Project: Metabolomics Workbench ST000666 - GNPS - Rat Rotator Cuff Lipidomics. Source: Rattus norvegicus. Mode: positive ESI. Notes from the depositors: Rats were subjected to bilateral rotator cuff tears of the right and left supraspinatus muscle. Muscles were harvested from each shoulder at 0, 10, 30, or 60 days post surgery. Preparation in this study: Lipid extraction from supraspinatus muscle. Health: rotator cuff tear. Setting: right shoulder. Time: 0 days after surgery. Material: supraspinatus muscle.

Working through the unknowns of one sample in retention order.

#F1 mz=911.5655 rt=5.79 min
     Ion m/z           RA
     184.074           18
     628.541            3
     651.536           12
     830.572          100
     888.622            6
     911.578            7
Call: Best ion formula, uncertain: C49H84O13P+. A better scan would help confirm this.

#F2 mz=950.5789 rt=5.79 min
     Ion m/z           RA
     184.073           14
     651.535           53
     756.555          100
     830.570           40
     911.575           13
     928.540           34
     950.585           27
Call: Best ion formula, uncertain: C49H86NNaO13P+. Another ion of the same compound would help confirm this.

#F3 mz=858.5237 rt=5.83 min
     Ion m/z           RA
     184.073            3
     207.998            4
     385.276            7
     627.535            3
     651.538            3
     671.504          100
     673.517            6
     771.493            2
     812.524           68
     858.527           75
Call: Tentatively the lipid PS 40:6 (C46H78NO10P, [M+Na]+). Another ion of the same compound would help confirm this.
Peaks: 858.527 = C46H78NNaO10P+ precursor; 812.524 = C45H76NNaO8P+ (CH2O2 lost); 207.998 = C3H8NNaO6P+

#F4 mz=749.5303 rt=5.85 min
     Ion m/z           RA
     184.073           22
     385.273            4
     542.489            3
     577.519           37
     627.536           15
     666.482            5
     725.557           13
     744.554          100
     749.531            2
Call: Best ion formula, uncertain: C40H78O10P+. Much of the strong signal is not assigned to this ion.

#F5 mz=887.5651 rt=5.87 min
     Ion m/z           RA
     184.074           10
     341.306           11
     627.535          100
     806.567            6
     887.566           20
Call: Tentatively the lipid PI 38:4 (C47H83O13P, [M+H]+).
Peaks: 887.566 = C47H84O13P+ precursor; 627.535 = C41H71O4+; 341.306 = C21H41O3+; 184.074 = C9H12O4+•

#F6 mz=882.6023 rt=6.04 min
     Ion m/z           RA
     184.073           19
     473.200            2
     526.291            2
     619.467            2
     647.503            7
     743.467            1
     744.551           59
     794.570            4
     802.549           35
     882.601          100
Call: Likely the lipid PC 44:10 (C52H84NO8P, [M+H]+).
Peaks: 882.601 = C52H85NO8P+ precursor; 802.549 = C47H79O8P+•; 184.073 = C5H15NO4P+

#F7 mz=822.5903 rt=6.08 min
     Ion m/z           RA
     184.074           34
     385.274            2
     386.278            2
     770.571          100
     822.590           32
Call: Best ion formula, uncertain: C47H83NO8P+.

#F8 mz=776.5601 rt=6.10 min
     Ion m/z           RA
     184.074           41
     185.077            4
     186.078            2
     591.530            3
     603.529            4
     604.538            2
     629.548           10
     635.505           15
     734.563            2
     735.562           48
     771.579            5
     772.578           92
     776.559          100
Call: Best ion formula, uncertain: C45H79NO7P+.

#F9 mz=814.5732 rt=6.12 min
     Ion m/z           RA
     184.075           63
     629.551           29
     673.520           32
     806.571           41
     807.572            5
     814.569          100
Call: Best ion formula, uncertain: C46H82NNaO7P+. Another ion of the same compound would help confirm this.

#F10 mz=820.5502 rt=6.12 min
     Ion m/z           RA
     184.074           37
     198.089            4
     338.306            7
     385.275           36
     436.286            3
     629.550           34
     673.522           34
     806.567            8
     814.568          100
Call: Best ion formula, uncertain: C46H79NO9P+. Class: Glycerophospholipids.
Peaks: 629.550 = C41H73O4+; 385.275 = C25H37O3+; 338.306 = C21H40NO2+; 184.074 = C5H15NO4P+

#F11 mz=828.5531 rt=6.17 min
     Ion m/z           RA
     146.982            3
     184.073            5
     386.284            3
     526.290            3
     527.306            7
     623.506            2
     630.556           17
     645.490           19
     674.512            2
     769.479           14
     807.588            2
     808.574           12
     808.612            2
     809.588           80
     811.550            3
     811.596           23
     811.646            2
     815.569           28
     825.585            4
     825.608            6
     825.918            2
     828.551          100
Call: Best ion formula, uncertain: C46H80NNaO8P+. A better scan would help confirm this.

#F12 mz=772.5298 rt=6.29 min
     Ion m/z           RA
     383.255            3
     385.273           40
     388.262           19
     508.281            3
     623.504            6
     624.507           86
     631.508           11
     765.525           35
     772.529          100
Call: Best ion formula, uncertain: C45H75NO7P+.

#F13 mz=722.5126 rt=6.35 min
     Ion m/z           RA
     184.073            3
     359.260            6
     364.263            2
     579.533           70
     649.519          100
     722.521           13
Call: Best ion formula, uncertain: C41H73NO7P+. Class: Glycerophospholipids. A better scan would help confirm this.
Peaks: 649.519 = C39H72NO4P+•; 579.533 = C37H71O4+; 359.260 = C23H35O3+

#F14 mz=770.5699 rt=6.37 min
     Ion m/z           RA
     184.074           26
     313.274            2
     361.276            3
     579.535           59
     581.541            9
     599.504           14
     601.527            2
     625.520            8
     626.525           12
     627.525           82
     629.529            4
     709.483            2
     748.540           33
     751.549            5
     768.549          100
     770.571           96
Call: Best ion formula, uncertain: C43H81NO8P+. A better scan would help confirm this.
Peaks: 770.571 = C43H81NO8P+ precursor; 626.525 = C37H73NO4P+; 599.504 = C39H67O4+; 579.535 = C37H71O4+; 184.074 = C5H15NO4P+

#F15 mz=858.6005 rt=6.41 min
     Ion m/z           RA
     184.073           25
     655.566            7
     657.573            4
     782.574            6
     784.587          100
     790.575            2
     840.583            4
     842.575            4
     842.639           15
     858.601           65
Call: Ion formula C50H85NO8P+; adduct and structure open.

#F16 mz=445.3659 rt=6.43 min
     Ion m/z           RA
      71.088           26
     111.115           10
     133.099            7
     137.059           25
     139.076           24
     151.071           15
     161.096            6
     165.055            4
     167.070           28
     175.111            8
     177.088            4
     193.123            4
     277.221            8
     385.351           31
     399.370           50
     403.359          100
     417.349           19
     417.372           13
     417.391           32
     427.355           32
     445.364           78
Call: Neutral losses: H2O to 427.355, CO to 417.372. Formula: undetermined. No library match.

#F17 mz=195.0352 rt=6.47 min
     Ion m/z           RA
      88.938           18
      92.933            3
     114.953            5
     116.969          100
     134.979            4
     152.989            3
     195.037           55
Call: Reads as inorganic or metal-containing ion.

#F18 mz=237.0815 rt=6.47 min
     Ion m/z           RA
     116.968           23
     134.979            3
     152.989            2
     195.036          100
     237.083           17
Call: Reads as calcium adduct ion (CaC8H21O3S+).

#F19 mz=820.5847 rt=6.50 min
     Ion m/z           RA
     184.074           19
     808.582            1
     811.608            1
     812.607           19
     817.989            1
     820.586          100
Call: Best ion formula, uncertain: C47H83NO8P+.

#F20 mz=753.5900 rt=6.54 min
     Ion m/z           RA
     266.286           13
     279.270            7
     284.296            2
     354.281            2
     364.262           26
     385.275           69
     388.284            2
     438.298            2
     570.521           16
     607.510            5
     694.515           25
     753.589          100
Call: Tentatively the lipid SM 36:1;O2 (C41H83N2O6P, [M+Na]+).
Peaks: 753.589 = C41H83N2NaO6P+ precursor; 694.515 = C38H74NNaO6P+ (C3H9N lost); 570.521 = C36H69NNaO2+; 266.286 = C18H36N+

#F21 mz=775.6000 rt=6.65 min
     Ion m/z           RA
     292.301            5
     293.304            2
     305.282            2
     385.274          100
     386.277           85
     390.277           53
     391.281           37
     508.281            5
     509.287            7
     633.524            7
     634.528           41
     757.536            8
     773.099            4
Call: Best ion formula, uncertain: C42H84N2O8P+. A better scan would help confirm this.
Peaks: 390.277 = C20H41NO4P+; 385.274 = C25H37O3+; 292.301 = C20H38N+

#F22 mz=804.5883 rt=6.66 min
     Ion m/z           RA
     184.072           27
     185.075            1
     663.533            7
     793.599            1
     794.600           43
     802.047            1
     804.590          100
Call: Best ion formula, uncertain: C47H83NO7P+.
